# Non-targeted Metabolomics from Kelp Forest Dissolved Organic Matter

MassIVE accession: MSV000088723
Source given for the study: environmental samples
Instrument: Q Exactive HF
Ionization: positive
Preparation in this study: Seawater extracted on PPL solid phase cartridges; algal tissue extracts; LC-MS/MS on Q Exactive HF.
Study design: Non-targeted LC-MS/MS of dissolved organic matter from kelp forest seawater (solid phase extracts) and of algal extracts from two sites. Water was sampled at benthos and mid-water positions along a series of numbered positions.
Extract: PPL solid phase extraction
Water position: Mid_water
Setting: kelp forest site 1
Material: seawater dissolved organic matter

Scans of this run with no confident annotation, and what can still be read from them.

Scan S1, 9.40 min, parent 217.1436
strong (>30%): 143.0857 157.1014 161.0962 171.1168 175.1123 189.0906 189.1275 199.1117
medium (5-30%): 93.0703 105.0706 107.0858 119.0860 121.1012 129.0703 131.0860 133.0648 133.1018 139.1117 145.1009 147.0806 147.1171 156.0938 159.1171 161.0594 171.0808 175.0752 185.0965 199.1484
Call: The ion is C11H21O4+. Another ion of the same compound would help confirm this.

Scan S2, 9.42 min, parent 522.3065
strong (>30%): 74.0970 [C4H12N+]
medium (5-30%): 57.0706 [C4H9+]
Call: Best ion formula, uncertain: C28H44NO8+.

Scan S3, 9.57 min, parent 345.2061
strong (>30%): 211.1479 [C16H19+] 225.1276 [C16H17O+] 267.1738 295.1691 [C20H23O2+] 345.2112
medium (5-30%): 81.0707 [C6H9+] 95.0860 [C7H11+] 107.0860 [C8H11+] 119.0856 [C9H11+] 133.1013 [C10H13+] 145.1017 [C11H13+] 147.0804 [C10H11O+] 149.0964 [C10H13O+] 157.1019 [C12H13+] 169.1009 [C13H13+] 171.1167 [C13H15+] 183.1166 [C14H15+] 197.1325 [C15H17+] 211.1129 [C15H15O+] 229.1231 [C15H17O2+] 239.1420 253.1273 253.1567 267.1393 [C18H19O2+] 285.1488 [C18H21O3+] 285.1858 [C19H25O2+] 313.1479 313.1809 [C20H25O3+]
Call: The ion is C21H29O4+.

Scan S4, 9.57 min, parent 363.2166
strong (>30%): 307.1155
medium (5-30%): 57.0706 [C4H9+] 81.0703 [C6H9+] 89.0602 93.0703 [C7H9+] 95.0860 [C7H11+] 107.0860 [C8H11+] 109.1014 [C8H13+] 119.0859 [C9H11+] 133.1013 [C10H13+] 145.1013 [C11H13+] 159.1172 [C12H15+] 171.1171 [C13H15+] 173.0960 [C12H13O+] 183.1171 [C14H15+] 187.1116 [C13H15O+] 197.1323 [C15H17+] 211.1119 225.1275 229.1225 [C15H17O2+] 243.1377 [C16H19O2+] 253.1582 257.1532 [C17H21O2+] 271.1330 271.1690 [C18H23O2+] 285.1485 [C18H21O3+] 285.1841 331.1901 [C20H27O4+]
Call: Best ion formula, uncertain: C21H31O5+.

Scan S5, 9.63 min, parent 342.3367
strong (>30%): 58.0658 [C3H8N+] 118.0866 [C5H12NO2+] 342.3366 [C21H44NO2+ precursor]
medium (5-30%): 57.0706 [C4H9+] 71.0863 [C5H11+]
weak (<5%): 74.0969 [C4H12N+] 85.1015 [C6H13+]
Call: C21H44NO2+; most likely C21H44NO2 as [M]+. No structure assigned.

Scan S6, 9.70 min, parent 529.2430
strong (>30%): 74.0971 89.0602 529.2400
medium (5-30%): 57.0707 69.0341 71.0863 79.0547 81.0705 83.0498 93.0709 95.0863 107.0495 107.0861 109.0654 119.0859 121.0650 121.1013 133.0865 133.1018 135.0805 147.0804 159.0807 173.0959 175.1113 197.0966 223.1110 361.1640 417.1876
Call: Fragments with one fitting formula: 173.0959 C12H13O+, 147.0804 C10H11O+, 135.0805 C9H11O+, 133.1018 C10H13+, 133.0865 C6H13O3+, 121.1013 C9H13+, 121.0650 C8H9O+, 119.0859 C9H11+, 109.0654 C7H9O+, 107.0861 C8H11+, 107.0495 C7H7O+, 89.0602 C4H9O2+, 81.0705 C6H9+, 79.0547 C6H7+. Commonly read as 133.0865 (polyethylene glycol unit), 89.0602 (polyethylene glycol unit), though other structures fit.

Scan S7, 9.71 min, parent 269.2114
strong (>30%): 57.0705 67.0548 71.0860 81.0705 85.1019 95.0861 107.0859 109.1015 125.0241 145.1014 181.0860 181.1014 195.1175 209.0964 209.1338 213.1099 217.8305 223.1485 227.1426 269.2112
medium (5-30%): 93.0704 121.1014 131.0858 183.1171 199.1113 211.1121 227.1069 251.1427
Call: Best ion formula, uncertain: C16H29O3+.

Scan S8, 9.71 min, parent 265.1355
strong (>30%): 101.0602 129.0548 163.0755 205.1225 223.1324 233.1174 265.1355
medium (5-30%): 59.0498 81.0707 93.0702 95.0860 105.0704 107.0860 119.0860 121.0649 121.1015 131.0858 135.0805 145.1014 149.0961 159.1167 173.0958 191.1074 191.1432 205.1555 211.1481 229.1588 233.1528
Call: Neutral losses: HCl to 229.1588. Fragments with one fitting formula: 159.1167 C12H15+, 149.0961 C10H13O+, 145.1014 C11H13+, 135.0805 C9H11O+, 131.0858 C10H11+, 121.1015 C9H13+, 121.0649 C8H9O+, 119.0860 C9H11+, 107.0860 C8H11+, 105.0704 C8H9+, 95.0860 C7H11+, 93.0702 C7H9+.

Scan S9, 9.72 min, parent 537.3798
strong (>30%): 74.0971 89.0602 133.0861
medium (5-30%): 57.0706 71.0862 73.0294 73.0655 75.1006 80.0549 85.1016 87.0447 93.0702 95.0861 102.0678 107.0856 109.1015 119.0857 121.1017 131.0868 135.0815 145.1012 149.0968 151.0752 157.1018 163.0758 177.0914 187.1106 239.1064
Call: Fragments with one fitting formula: 157.1018 C12H13+, 149.0968 C10H13O+, 145.1012 C11H13+, 133.0861 C6H13O3+, 121.1017 C9H13+, 119.0857 C9H11+, 109.1015 C8H13+, 107.0856 C8H11+, 95.0861 C7H11+, 93.0702 C7H9+, 89.0602 C4H9O2+, 87.0447 C4H7O2+, 85.1016 C6H13+. Commonly read as 133.0861 (polyethylene glycol unit), 89.0602 (polyethylene glycol unit), though other structures fit.

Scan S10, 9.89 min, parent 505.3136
strong (>30%): 505.3165 [C24H50KO8+ precursor]
medium (5-30%): 74.0969 95.0859 [C7H11+]
weak (<5%): 69.0704 [C5H9+] 81.0702 [C6H9+] 83.0499 [C5H7O+] 93.0700 [C7H9+] 105.0702 [C8H9+] 107.0859 [C8H11+] 109.1015 [C8H13+] 121.1013 [C9H13+] 123.0803 [C8H11O+] 123.1171 [C9H15+] 135.0798 [C9H11O+] 145.1012 [C11H13+] 149.0961 [C10H13O+] 153.0905 [C9H13O2+] 159.1169 [C12H15+] 161.0958 [C11H13O+] 173.0955 [C12H13O+] 173.1324 [C13H17+] 175.1112 [C12H15O+] 177.0914 [C11H13O2+] 183.1179 [C14H15+] 199.1124 [C14H15O+] 213.1267 221.1547 [C14H21O2+] 229.1207 [C10H22KO3+]
Call: The ion is C24H50KO8+. Class: Organooxygen compounds. Another ion of the same compound would help confirm this.

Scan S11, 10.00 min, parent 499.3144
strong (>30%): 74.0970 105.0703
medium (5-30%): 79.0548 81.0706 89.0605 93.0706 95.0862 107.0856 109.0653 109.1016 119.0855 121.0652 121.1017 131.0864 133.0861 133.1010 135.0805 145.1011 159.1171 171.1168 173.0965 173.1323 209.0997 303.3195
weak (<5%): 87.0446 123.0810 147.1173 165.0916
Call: Fragments with one fitting formula: 173.1323 C13H17+, 171.1168 C13H15+, 159.1171 C12H15+, 145.1011 C11H13+, 135.0805 C9H11O+, 133.1010 C10H13+, 133.0861 C6H13O3+, 121.1017 C9H13+, 121.0652 C8H9O+, 119.0855 C9H11+, 109.1016 C8H13+, 109.0653 C7H9O+, 107.0856 C8H11+, 105.0703 C8H9+, 95.0862 C7H11+, 79.0548 C6H7+.

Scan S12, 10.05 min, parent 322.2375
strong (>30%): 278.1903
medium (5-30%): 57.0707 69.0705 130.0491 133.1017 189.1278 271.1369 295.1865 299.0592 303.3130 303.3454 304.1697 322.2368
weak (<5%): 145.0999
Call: Best ion formula, uncertain: C19H32NO3+. Another ion of the same compound would help confirm this.

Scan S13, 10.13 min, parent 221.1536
strong (>30%): 57.0706 [C4H9+] 161.0962 [C11H13O+] 165.0547 165.0910 [C10H13O2+] 179.1066 [C11H15O2+] 193.1587 [C13H21O+] 221.1536 [C14H21O2+ precursor]
medium (5-30%): 71.0498 [C4H7O+] 81.0706 [C6H9+] 95.0860 [C7H11+] 105.0705 [C8H9+] 107.0858 [C8H11+] 109.1014 [C8H13+] 119.0858 [C9H11+] 121.1013 [C9H13+] 123.0807 [C8H11O+] 133.1013 [C10H13+] 137.0597 [C8H9O2+] 137.0959 [C9H13O+] 147.0804 [C10H11O+] 147.1168 [C11H15+] 153.0909 [C9H13O2+] 161.1325 [C12H17+] 175.1116 [C12H15O+] 179.1430 [C12H19O+] 203.1075 203.1433 [C14H19O+] 206.1092
Call: C14H21O2+; most likely C14H20O2 as [M+H]+. No structure assigned.
Chance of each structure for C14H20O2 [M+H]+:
2,6-Di-tert-butyl-1,4-benzoquinone, CC(C)(C)C1=CC(=O)C=C(C(C)(C)C)C1=O, p=0.09
3,5-Di-tert-butyl-o-benzoquinone, CC(C)(C)C1=CC(=O)C(=O)C(C(C)(C)C)=C1, p=0.04
none of these, p=0.87

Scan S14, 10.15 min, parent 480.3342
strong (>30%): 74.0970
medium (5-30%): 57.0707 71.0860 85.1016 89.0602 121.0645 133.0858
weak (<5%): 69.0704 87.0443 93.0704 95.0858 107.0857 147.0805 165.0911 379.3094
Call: Fragments with one fitting formula: 133.0858 C6H13O3+, 89.0602 C4H9O2+, 85.1016 C6H13+, 74.0970 C4H12N+, 71.0860 C5H11+. Commonly read as 89.0602 (polyethylene glycol unit), though other structures fit.

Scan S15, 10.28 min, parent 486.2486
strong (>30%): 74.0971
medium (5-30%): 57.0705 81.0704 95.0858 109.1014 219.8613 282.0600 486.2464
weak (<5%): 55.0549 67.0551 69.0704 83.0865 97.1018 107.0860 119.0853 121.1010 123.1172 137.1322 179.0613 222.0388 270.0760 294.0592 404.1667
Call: Fragments with one fitting formula: 109.1014 C8H13+, 95.0858 C7H11+, 81.0704 C6H9+.

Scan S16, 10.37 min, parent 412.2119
strong (>30%): 74.0971 [C4H12N+]
medium (5-30%): 57.0706 [C4H9+] 104.0403 177.1306 316.0314 354.2054 368.2221 [C23H30NO3+] 393.9321 412.2142 [C24H30NO5+ precursor]
Call: Best ion formula, uncertain: C24H30NO5+.
Chance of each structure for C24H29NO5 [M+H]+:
CCN(CC)C(=O)C=C(C)c1ccc(OC(C)c2ccccc2)cc1OCC(=O)O, p=0.12
CCN(CC)C(=O)C=C(C)c1cc(OCC(=O)O)cc(OC(C)c2ccccc2)c1, p=0.03
none of these, p=0.85

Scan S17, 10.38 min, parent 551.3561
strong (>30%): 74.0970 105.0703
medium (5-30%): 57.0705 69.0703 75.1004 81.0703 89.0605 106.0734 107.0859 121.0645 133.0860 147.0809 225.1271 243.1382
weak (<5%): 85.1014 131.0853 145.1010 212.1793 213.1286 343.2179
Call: Fragments with one fitting formula: 133.0860 C6H13O3+, 107.0859 C8H11+, 105.0703 C8H9+, 81.0703 C6H9+, 69.0703 C5H9+.

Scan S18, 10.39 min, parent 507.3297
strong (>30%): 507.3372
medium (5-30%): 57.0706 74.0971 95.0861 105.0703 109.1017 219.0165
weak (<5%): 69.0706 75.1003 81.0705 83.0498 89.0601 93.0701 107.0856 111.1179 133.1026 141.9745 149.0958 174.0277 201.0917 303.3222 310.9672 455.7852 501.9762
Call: Fragments with one fitting formula: 109.1017 C8H13+, 107.0856 C8H11+, 105.0703 C8H9+, 95.0861 C7H11+, 93.0701 C7H9+, 89.0601 C4H9O2+, 81.0705 C6H9+.

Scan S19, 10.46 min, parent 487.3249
strong (>30%): 74.0971 487.3261 [C24H48NaO8+ precursor]
medium (5-30%): 57.0704 [C4H9+] 69.0703 [C5H9+] 81.0704 [C6H9+] 93.0704 [C7H9+] 95.0860 [C7H11+] 107.0859 [C8H11+] 119.0857 [C9H11+] 133.1012 [C10H13+] 147.1172 [C11H15+] 429.3213 [C24H45O6+]
weak (<5%): 55.0551 [C4H7+] 105.0699 [C8H9+] 109.1014 [C8H13+] 144.0191 145.1005 [C11H13+] 147.0810 [C10H11O+] 161.1328 [C12H17+] 169.1010 [C13H13+] 191.1062 [C12H15O2+] 199.1490 [C15H19+] 334.1760 451.2420
Call: C24H48NaO8+; most likely C24H48O8 as [M+Na]+. No structure assigned. Another ion of the same compound would help confirm this.
